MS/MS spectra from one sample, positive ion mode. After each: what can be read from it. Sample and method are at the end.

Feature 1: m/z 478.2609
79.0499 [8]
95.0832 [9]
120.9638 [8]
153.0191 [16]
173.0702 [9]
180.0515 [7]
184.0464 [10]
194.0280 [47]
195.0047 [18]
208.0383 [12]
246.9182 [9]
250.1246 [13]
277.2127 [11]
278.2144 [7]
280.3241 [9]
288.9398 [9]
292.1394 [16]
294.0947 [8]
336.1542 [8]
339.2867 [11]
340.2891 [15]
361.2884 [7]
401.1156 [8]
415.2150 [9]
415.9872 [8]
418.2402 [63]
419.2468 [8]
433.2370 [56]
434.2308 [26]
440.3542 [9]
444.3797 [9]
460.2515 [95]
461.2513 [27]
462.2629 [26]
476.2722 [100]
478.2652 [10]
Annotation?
Precursor loses CH3NO to 433.2370, C2H4O2 to 418.2402. No confident formula. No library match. Retention 5.9 min.

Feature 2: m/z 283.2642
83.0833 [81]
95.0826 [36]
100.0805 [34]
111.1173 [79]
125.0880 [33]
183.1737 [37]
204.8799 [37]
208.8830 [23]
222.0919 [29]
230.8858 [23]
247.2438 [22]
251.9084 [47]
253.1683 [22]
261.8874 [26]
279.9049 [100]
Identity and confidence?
Ion C18H35O2+, likely [M+H]+ of C18H34O2; structure open. Much of the strong signal is not assigned to this ion. Retention 8.4 min.

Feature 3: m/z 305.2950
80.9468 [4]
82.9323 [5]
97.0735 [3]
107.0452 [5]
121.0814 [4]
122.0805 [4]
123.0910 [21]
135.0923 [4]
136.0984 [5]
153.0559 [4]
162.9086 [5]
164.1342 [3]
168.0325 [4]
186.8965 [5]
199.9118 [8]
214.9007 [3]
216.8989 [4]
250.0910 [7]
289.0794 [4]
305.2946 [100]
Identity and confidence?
Fragments with one fitting formula: 123.0910 C7H11N2+. No confident formula. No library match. Retention 8.5 min.

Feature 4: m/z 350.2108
86.0938 [33]
115.0876 [7] (C5H11N2O+)
131.0477 [7]
132.1014 [16] (C6H14NO2+)
134.0620 [8]
157.1341 [97] (C8H17N2O+)
165.9337 [7]
166.0858 [60] (C9H12NO2+)
169.0194 [8]
180.9899 [8]
185.1284 [100] (C9H17N2O2+)
186.1152 [8]
186.1350 [11]
205.0218 [9]
210.8977 [7]
233.0692 [12] (C12H11NO4+•)
259.1056 [10]
262.1428 [11] (C15H20NO3+)
269.0845 [7]
271.9205 [7]
283.1135 [9]
285.9771 [7]
300.9266 [8]
306.8977 [7]
314.8799 [11]
321.1145 [9]
327.9554 [8]
328.7113 [9]
329.2318 [11]
330.1759 [12]
350.2086 [12] (precursor)
Which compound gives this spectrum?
[M+H]+ of C18H27N3O4; a weak lead is Ala-Leu-Phe, CC(C)CC(NC(=O)C(C)N)C(=O)NC(Cc1ccccc1)C(=O)O or something close to it. A better scan would help confirm this. Estimated probability 0.51. Retention 2.8 min.
Structure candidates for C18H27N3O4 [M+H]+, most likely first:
  Ala-Leu-Phe, CC(C)CC(NC(=O)C(C)N)C(=O)NC(Cc1ccccc1)C(=O)O: 33%
  Ala-Ile-Phe, CCC(C)C(NC(=O)C(C)N)C(=O)NC(Cc1ccccc1)C(=O)O: 3%
  Ala-Phe-Leu, CC(C)CC(NC(=O)C(Cc1ccccc1)NC(=O)C(C)N)C(=O)O: 3%
  something else: 61%

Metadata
Sample origin: Homo sapiens
Mass spectrometer: impact
Preparation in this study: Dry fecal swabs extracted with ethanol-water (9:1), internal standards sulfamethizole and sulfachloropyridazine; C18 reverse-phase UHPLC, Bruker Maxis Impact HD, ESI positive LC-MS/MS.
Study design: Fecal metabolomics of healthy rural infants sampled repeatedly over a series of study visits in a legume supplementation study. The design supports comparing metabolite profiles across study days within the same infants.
Material: feces
Method: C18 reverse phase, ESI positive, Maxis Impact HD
Extract: ethanol-water (9:1)
Clinical group: healthy
Time: day 6
Dataset: Malawi Legume Study
Tags: Stool, metabolomics
